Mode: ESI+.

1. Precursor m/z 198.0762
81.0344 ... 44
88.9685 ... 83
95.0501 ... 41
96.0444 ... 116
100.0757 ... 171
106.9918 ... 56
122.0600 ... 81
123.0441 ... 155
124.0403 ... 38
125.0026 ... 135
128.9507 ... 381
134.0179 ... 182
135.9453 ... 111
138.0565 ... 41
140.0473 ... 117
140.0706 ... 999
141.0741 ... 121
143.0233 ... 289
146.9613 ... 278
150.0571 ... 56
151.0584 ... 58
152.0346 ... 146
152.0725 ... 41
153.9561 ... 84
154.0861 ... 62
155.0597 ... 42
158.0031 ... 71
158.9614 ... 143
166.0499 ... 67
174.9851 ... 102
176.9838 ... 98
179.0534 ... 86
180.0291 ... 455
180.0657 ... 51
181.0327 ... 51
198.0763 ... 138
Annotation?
Tentative composition C9H12NO4+. Much of the strong signal is not assigned to this ion. RT 60 s.

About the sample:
Organism: Zea mays
Acquired on: Q-Exactive
Preparation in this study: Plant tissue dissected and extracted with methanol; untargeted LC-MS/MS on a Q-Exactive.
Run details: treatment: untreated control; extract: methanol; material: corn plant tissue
Dataset: Corn-Bacillus Interaction V
